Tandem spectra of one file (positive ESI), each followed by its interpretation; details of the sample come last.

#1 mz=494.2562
106.065   999 <C7H8N+>, 132.044   139 <C8H6NO+>, 135.080   52 <C9H11O+>, 139.886   34, 177.103   102 <C10H13N2O+>, 187.958   30, 199.123   221 <C13H15N2+>, 225.103   90 <C14H13N2O+>, 270.161   262 <C16H20N3O+>, 296.140   466 <C17H18N3O2+>, 308.143   33, 312.150   148 <C21H18N3+>, 324.029   53, 356.142   33, 358.156   55 <C22H20N3O2+>, 401.198   413 <C24H25N4O2+ (C6H7N lost)>, 405.209   247 <C27H25N4+ (C3H7NO2 lost)>, 449.197   361 <C28H25N4O2+ (C2H7N lost)>, 452.865   33, 489.673   32
Assignment: Best ion formula, uncertain: C30H32N5O2+. Elutes at 2.9 min.

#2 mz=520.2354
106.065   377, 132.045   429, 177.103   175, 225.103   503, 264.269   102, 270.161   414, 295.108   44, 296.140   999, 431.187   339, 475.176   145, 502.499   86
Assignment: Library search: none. Formula: undetermined. Low-mass fragments fit 106.065 C7H8N+. Elutes at 3.0 min.

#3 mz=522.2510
106.065   581 <C7H8N+>, 132.045   223 <C8H6NO+>, 134.060   258 <C8H8NO+>, 177.103   111 <C10H13N2O+>, 225.103   307 <C14H13N2O+>, 227.119   71 <C14H15N2O+>, 270.161   530 <C16H20N3O+>, 296.140   483 <C17H18N3O2+>, 298.156   87 <C17H20N3O2+>, 340.145   999 <C22H18N3O+>, 433.204   209 <C28H25N4O+ (C3H7NO2 lost)>, 449.197   32, 477.193   293 <C29H25N4O3+ (C2H7N lost)>
Assignment: Best ion formula, uncertain: C31H32N5O3+. Elutes at 3.0 min.

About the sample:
Source: Homo sapiens
Acquired on: LTQ Orbitrap Velos
Study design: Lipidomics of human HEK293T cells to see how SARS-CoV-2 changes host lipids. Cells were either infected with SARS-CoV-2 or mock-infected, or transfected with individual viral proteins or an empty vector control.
Time: 48 h
Treatment: viral protein orf9b plasmid
Material: cells
Strain: HEK293T
Title: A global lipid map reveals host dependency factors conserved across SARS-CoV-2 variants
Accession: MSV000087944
